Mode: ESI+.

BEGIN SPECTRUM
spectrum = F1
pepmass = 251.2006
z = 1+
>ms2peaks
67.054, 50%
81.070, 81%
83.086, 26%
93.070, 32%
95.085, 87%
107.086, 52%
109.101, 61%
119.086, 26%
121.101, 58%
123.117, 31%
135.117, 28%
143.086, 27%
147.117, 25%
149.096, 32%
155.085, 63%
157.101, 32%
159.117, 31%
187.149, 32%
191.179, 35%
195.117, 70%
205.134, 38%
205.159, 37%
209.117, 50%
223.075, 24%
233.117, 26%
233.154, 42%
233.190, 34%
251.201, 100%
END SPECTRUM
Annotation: Tentatively Sclareolide, CC1(C)CCCC2(C)C1CCC1(C)OC(=O)CC12 (C16H26O2, [M+H]+). RT 13.5 min.
Assigned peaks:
- 67.054 C5H7+
- 81.070 C6H9+
- 83.086 C6H11+
- 93.070 C7H9+
- 95.085 C7H11+
- 107.086 C8H11+
- 109.101 C8H13+
- 119.086 C9H11+
- 121.101 C9H13+
- 123.117 C9H15+
- 135.117 C10H15+
- 147.117 C11H15+
- 149.096 C10H13O+
- 187.149 C14H19+ (loss of C2H8O2)
- 191.179 C14H23+ (loss of C2H4O2)
- 205.159 C14H21O+ (loss of C2H6O)
- 233.190 C16H25O+ (loss of H2O)
- 251.201 precursor
Possible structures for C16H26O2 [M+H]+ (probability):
- Sclareolide, CC1(C)CCCC2(C)C1CCC1(C)OC(=O)CC12 0.58
- CC1CC2C(C)(C)CCCC2(C)C2CC(=O)OC12 0.04
- other 0.38

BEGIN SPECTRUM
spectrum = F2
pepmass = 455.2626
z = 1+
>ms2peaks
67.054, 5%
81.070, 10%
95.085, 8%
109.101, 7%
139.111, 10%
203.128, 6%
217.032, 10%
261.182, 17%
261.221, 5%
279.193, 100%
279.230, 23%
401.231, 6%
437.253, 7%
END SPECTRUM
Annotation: Losses from the precursor: C6H8O6 to 279.230. Low-mass fragments fit 139.111 C9H15O+, 109.101 C8H13+, 95.085 C7H11+, 81.070 C6H9+, 67.054 C5H7+. RT 13.5 min.

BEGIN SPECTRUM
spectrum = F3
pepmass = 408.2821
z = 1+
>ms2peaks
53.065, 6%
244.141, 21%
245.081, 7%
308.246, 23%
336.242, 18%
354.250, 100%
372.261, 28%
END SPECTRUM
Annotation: Ion formula C24H39O5+; adduct and structure open. What was isolated is the M+1 isotope of that ion. RT 13.5 min.

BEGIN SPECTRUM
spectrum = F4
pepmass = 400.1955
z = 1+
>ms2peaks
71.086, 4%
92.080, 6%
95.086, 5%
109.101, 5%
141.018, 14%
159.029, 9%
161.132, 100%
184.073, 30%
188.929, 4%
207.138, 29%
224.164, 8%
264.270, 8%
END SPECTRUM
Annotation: Low-mass fragments fit 161.132 C12H17+, 159.029 C6H7O5+, 141.018 C6H5O4+, 95.086 C7H11+. Tentative formulas, best first: C19H30NO8+ (67% of fragment height). RT 13.5 min.

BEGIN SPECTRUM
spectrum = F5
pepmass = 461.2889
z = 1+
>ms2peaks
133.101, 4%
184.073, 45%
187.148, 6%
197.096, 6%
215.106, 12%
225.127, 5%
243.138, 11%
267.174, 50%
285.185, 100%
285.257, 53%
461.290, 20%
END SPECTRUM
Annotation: Losses from the precursor: C6H8O6 to 285.257. Tentative formulas, best first: C27H41O6+ (89% of fragment height). Assuming C27H41O6+: main product ions: 285.257 C21H33+, 285.185 C19H25O2+, 267.174 C19H23O+, 243.138 C16H19O2+, 225.127 C16H17O+, 215.106 C14H15O2+, 197.096 C14H13O+, 187.148 C14H19+, 133.101 C10H13+. RT 13.6 min.

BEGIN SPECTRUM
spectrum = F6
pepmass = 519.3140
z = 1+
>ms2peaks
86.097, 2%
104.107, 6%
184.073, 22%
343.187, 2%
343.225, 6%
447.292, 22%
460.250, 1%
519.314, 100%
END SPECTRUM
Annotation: Low-mass fragments fit 104.107 C5H14NO+, 86.097 C5H12N+. Possible markers: 104.107 (choline). RT 13.7 min.

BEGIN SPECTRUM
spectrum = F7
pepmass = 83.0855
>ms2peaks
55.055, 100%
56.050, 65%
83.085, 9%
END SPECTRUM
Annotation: Ion formula C6H11+; adduct and structure open. A better scan would help confirm this. RT 13.7 min.
Assigned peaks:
- 55.055 C4H7+ (loss of C2H4)
- 83.085 precursor

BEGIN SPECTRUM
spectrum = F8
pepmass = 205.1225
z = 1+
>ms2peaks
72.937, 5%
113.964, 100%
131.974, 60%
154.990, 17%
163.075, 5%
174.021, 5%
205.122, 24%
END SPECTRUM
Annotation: Reads as inorganic or metal-containing ion. RT 13.7 min.

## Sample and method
Organism or sample type: Homo sapiens
Material: urine
Treatment: smokers
Method: LC-MS/MS positive, data-dependent MS2 setting IE1
Project: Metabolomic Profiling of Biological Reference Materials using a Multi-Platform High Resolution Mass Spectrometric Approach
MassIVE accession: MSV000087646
